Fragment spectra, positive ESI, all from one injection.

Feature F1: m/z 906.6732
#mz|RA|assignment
97.0649|9|C6H9O+
99.0804|5|C6H11O+
101.0961|5|C6H13O+
115.0754|32|C6H11O2+
117.0910|100|C6H13O2+
175.1331|58|C9H19O3+
233.1752|43|C12H25O4+
291.2175|14|C15H31O5+
349.2577|6|C18H37O6+
906.6693|12|precursor
ID: Tentatively CC(O)COC(C)COC(C)COC(C)COC(C)COC(C)COC(C)COC(C)COC(C)COC(C)COC(C)COC(C)COC(C)COC(C)COC(C)CO or a related isomer (C45H92O16, [M+NH4]+). Estimated probability 0.52. Observed at 621 s.
Ranked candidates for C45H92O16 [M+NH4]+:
  45% CC(O)COC(C)COC(C)COC(C)COC(C)COC(C)COC(C)COC(C)COC(C)COC(C)COC(C)COC(C)COC(C)COC(C)COC(C)CO
  55% not listed

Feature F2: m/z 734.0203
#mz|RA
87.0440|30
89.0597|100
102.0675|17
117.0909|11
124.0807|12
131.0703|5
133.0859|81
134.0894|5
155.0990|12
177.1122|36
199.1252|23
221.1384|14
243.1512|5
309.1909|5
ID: Fragments with one fitting formula: 131.0703 C6H11O3+, 117.0909 C6H13O2+, 89.0597 C4H9O2+, 87.0440 C4H7O2+. Formula: undetermined. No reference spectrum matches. Observed at 622 s.

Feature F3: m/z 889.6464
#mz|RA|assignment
97.0647|14|C6H9O+
99.0803|7|C6H11O+
101.0960|4|C6H13O+
115.0753|40|C6H11O2+
117.0909|100|C6H13O2+
175.1332|43|C9H19O3+
233.1755|29|C12H25O4+
291.2180|6|
ID: [M+H]+ of C45H92O16, probably CC(O)COC(C)COC(C)COC(C)COC(C)COC(C)COC(C)COC(C)COC(C)COC(C)COC(C)COC(C)COC(C)COC(C)COC(C)CO. Class: Organooxygen compounds. Estimated probability 0.74. Observed at 622 s.
Ranked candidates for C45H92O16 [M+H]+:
  74% CC(O)COC(C)COC(C)COC(C)COC(C)COC(C)COC(C)COC(C)COC(C)COC(C)COC(C)COC(C)COC(C)COC(C)COC(C)CO
  26% not listed

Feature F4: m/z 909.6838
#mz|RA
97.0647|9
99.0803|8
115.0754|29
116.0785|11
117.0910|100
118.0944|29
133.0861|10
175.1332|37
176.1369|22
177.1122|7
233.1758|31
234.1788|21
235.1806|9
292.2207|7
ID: Fragments with one fitting formula: 117.0910 C6H13O2+, 115.0754 C6H11O2+, 99.0803 C6H11O+, 97.0647 C6H9O+. Formula: undetermined. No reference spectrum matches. Observed at 623 s.

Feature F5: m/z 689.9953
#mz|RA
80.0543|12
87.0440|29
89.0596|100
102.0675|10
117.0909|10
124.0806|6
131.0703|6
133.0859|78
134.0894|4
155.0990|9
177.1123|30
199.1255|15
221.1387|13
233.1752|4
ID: Fragments with one fitting formula: 131.0703 C6H11O3+, 117.0909 C6H13O2+, 89.0596 C4H9O2+, 87.0440 C4H7O2+. Formula: undetermined. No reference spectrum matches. Observed at 624 s.

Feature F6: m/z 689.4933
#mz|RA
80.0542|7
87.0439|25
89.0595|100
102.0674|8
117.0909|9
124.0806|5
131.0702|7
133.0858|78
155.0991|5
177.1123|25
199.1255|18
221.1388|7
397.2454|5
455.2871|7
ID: Fragments with one fitting formula: 131.0702 C6H11O3+, 117.0909 C6H13O2+, 89.0595 C4H9O2+, 87.0439 C4H7O2+. Formula: undetermined. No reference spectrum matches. Observed at 625 s.

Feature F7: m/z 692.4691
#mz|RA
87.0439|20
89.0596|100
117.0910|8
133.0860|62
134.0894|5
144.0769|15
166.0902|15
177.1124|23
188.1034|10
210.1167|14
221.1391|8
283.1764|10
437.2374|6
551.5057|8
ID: Fragments with one fitting formula: 144.0769 C5H10N3O2+, 117.0910 C6H13O2+, 89.0596 C4H9O2+, 87.0439 C4H7O2+. Formula: undetermined. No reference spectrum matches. Observed at 625 s.

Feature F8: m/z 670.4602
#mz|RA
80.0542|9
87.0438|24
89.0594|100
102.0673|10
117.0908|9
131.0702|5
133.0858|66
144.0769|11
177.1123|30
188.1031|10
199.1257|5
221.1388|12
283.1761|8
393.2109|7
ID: Fragments with one fitting formula: 144.0769 C5H10N3O2+, 131.0702 C6H11O3+, 117.0908 C6H13O2+, 89.0594 C4H9O2+, 87.0438 C4H7O2+. Formula: undetermined. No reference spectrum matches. Observed at 625 s.

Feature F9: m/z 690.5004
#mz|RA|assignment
80.0543|12|
87.0440|28|C4H7O2+
89.0596|100|C4H9O2+
90.0631|8|
102.0675|12|
117.0911|9|C6H13O2+
124.0808|7|
131.0704|6|C6H11O3+
133.0860|70|
134.0894|7|
155.0992|8|
177.1125|26|C8H17O4+
199.1258|13|
221.1392|11|C10H21O5+
ID: Best ion formula, uncertain: C33H72NO13+. Class: Organooxygen compounds. Estimated probability 0.57. Observed at 626 s.
Ranked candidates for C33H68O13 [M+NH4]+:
  13% CCCCCCCCCOCCOCCOCCOCCOCCOCCOCCOCCOCCOCCOCCOCCO
  87% not listed

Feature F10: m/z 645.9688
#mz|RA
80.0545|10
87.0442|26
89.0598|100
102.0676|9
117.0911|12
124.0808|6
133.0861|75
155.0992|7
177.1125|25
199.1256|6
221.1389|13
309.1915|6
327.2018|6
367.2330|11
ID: Fragments with one fitting formula: 117.0911 C6H13O2+, 89.0598 C4H9O2+, 87.0442 C4H7O2+. Formula: undetermined. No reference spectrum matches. Observed at 626 s.

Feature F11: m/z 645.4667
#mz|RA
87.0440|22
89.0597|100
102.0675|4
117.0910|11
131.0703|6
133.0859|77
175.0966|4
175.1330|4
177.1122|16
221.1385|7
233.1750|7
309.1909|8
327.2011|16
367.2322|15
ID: Fragments with one fitting formula: 131.0703 C6H11O3+, 117.0910 C6H13O2+, 89.0597 C4H9O2+, 87.0440 C4H7O2+. Formula: undetermined. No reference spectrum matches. Observed at 626 s.

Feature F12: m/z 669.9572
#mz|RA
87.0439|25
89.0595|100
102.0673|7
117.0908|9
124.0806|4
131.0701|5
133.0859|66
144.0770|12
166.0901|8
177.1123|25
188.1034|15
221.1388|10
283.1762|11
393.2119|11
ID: Fragments with one fitting formula: 144.0770 C5H10N3O2+, 117.0908 C6H13O2+, 89.0595 C4H9O2+, 87.0439 C4H7O2+. Formula: undetermined. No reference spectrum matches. Observed at 627 s.

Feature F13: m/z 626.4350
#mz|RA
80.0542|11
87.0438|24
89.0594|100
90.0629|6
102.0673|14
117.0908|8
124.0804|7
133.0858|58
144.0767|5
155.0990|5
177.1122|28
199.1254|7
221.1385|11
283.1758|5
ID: Fragments with one fitting formula: 117.0908 C6H13O2+, 89.0594 C4H9O2+, 87.0438 C4H7O2+. Formula: undetermined. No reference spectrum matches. Observed at 627 s.

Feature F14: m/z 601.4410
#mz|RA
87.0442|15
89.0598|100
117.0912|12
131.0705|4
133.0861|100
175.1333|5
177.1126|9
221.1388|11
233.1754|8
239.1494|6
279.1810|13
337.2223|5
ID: Fragments with one fitting formula: 117.0912 C6H13O2+, 89.0598 C4H9O2+, 87.0442 C4H7O2+. Formula: undetermined. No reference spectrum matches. Observed at 628 s.

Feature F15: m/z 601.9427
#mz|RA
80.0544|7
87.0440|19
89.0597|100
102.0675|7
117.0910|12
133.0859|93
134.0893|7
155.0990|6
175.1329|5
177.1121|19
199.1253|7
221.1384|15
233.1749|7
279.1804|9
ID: Fragments with one fitting formula: 117.0910 C6H13O2+, 89.0597 C4H9O2+, 87.0440 C4H7O2+. Formula: undetermined. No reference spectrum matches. Observed at 628 s.

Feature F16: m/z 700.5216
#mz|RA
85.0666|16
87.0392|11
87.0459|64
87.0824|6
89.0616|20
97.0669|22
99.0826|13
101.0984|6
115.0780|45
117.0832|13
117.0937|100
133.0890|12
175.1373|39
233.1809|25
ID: Best ion formula, uncertain: C35H74NO12+. This ion alone may not settle the call. Some main peaks are unassigned, so the spectrum may be mixed. Observed at 629 s.

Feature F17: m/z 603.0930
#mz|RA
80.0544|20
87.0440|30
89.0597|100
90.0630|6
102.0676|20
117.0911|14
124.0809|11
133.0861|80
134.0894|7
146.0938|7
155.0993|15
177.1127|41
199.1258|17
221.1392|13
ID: Fragments with one fitting formula: 117.0911 C6H13O2+, 89.0597 C4H9O2+, 87.0440 C4H7O2+. Formula: undetermined. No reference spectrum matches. Observed at 629 s.

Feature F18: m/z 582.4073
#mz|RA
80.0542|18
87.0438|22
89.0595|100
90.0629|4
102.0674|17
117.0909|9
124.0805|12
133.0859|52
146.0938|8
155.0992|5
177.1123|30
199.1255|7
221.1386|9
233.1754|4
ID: Fragments with one fitting formula: 117.0909 C6H13O2+, 89.0595 C4H9O2+, 87.0438 C4H7O2+. Formula: undetermined. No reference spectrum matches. Observed at 630 s.

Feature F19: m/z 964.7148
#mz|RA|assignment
97.0646|8|C6H9O+
99.0803|7|C6H11O+
101.0960|5|C6H13O+
115.0752|27|C6H11O2+
117.0909|100|C6H13O2+
157.1223|5|C9H17O2+
175.1330|61|C9H19O3+
233.1753|38|C12H25O4+
291.2174|12|C15H31O5+
349.2594|6|C18H37O6+
964.7142|16|precursor
ID: [M+NH4]+ of C48H98O17, probably CC(O)COC(C)COC(C)COC(C)COC(C)COC(C)COC(C)COC(C)COC(C)COC(C)COC(C)COC(C)COC(C)COC(C)COC(C)COC(C)CO. Class: Organooxygen compounds. Estimated probability 0.74. Observed at 631 s.
Ranked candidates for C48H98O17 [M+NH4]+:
  74% CC(O)COC(C)COC(C)COC(C)COC(C)COC(C)COC(C)COC(C)COC(C)COC(C)COC(C)COC(C)COC(C)COC(C)COC(C)COC(C)CO
  26% not listed

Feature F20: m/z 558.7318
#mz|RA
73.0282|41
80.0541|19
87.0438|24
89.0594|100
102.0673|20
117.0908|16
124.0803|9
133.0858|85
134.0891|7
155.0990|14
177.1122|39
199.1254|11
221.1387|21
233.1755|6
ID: Fragments with one fitting formula: 117.0908 C6H13O2+, 89.0594 C4H9O2+, 87.0438 C4H7O2+, 73.0282 C3H5O2+. Formula: undetermined. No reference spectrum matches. Observed at 631 s.

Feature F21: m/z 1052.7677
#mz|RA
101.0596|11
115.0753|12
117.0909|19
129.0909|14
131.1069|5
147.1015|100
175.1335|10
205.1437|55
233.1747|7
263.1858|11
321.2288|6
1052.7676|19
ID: Fragments with one fitting formula: 147.1015 C7H15O3+, 131.1069 C7H15O2+, 129.0909 C7H13O2+, 117.0909 C6H13O2+, 115.0753 C6H11O2+, 101.0596 C5H9O2+. Formula: undetermined. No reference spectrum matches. Observed at 632 s.

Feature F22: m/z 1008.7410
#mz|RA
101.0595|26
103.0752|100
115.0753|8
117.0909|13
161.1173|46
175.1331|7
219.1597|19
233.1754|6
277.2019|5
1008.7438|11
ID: Fragments with one fitting formula: 161.1173 C8H17O3+, 117.0909 C6H13O2+, 115.0753 C6H11O2+, 103.0752 C5H11O2+, 101.0595 C5H9O2+. Formula: undetermined. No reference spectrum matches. Observed at 633 s.

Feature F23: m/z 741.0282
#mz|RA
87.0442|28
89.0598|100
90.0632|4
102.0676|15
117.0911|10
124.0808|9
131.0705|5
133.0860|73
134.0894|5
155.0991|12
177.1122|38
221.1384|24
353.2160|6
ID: Fragments with one fitting formula: 117.0911 C6H13O2+, 89.0598 C4H9O2+, 87.0442 C4H7O2+. Formula: undetermined. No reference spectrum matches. Observed at 634 s.

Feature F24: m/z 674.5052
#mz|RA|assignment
87.0440|25|C4H7O2+
89.0597|92|C4H9O2+
97.0648|7|C6H9O+
99.0805|6|C6H11O+
101.0961|6|C6H13O+
102.0675|6|
115.0754|24|C6H11O2+
117.0910|100|C6H13O2+
133.0860|57|
175.1331|43|C9H19O3+
177.1123|19|C8H17O4+
221.1388|8|C10H21O5+
233.1753|28|C12H25O4+
291.2174|9|C15H31O5+
ID: Tentatively PPG (11), CC(O)COC(C)COC(C)COC(C)COC(C)COC(C)COC(C)COC(C)COC(C)COC(C)COC(C)CO or a related isomer (C33H68O12, [M+NH4]+). Class: Organooxygen compounds. Estimated probability 0.51. Observed at 634 s.
Ranked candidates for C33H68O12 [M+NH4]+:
  13% PPG (11), CC(O)COC(C)COC(C)COC(C)COC(C)COC(C)COC(C)COC(C)COC(C)COC(C)COC(C)CO
  87% not listed

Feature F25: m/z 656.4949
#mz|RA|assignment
81.0697|12|C6H9+
87.0439|96|C4H7O2+
89.0595|43|C4H9O2+
97.0647|26|C6H9O+
99.0803|30|C6H11O+
101.0958|7|C6H13O+
103.0388|50|C4H7O3+
115.0753|56|C6H11O2+
117.0909|100|C6H13O2+
133.0859|29|
157.1223|8|C9H17O2+
175.1332|39|C9H19O3+
177.1126|11|C8H17O4+
233.1755|25|C12H25O4+
ID: Best ion formula, uncertain: C33H70NO11+. Estimated probability 0.53. Observed at 635 s.

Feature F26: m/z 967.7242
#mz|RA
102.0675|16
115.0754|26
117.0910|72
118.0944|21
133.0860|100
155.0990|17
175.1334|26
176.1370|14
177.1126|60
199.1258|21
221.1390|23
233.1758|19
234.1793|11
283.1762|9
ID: Fragments with one fitting formula: 117.0910 C6H13O2+, 115.0754 C6H11O2+. Formula: undetermined. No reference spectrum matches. Observed at 635 s.

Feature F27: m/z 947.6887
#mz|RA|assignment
97.0647|16|C6H9O+
99.0805|9|C6H11O+
101.0961|6|C6H13O+
115.0754|42|C6H11O2+
117.0910|100|C6H13O2+
133.0860|11|
175.1333|44|C9H19O3+
177.1130|4|C8H17O4+
198.9749|15|
233.1757|30|C12H25O4+
291.2182|5|
519.2645|8|C21H43O14+
779.4809|18|
ID: [M+H]+ of C48H98O17, probably CC(O)COC(C)COC(C)COC(C)COC(C)COC(C)COC(C)COC(C)COC(C)COC(C)COC(C)COC(C)COC(C)COC(C)COC(C)COC(C)CO. Class: Organooxygen compounds. Estimated probability 0.71. Observed at 635 s.
Ranked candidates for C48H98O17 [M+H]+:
  71% CC(O)COC(C)COC(C)COC(C)COC(C)COC(C)COC(C)COC(C)COC(C)COC(C)COC(C)COC(C)COC(C)COC(C)COC(C)COC(C)CO
  6% OCCCOCCCOCCCOCCCOCCCOCCCOCCCOCCCOCCCOCCCOCCCOCCCOCCCOCCCOCCCOCCCO
  23% not listed

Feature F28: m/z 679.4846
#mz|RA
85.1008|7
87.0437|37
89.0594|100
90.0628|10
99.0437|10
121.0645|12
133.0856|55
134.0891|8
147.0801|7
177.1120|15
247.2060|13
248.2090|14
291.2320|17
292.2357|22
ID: Tentatively CCCCCCCCCc1ccc(OCCOCCOCCOCCOCCOCCOCCOCCOCCOCCO)cc1 or a related isomer (C35H64O11, [M+NH4]+). What was isolated is the M+1 isotope of that ion. Estimated probability 0.51. Observed at 636 s.

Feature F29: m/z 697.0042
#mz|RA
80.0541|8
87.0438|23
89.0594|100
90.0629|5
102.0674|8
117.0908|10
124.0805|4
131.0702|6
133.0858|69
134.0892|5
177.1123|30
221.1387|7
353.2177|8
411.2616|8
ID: Fragments with one fitting formula: 131.0702 C6H11O3+, 117.0908 C6H13O2+, 89.0594 C4H9O2+, 87.0438 C4H7O2+. Formula: undetermined. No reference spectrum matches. Observed at 636 s.

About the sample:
Source: Escherichia coli
Mass spectrometer: Orbitrap ID-X
Preparation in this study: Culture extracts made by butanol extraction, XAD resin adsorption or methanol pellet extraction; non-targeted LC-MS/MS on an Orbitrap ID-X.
Run details: extract: XAD resin; medium: M20; method: Orbitrap ID-X LC-MS/MS
Data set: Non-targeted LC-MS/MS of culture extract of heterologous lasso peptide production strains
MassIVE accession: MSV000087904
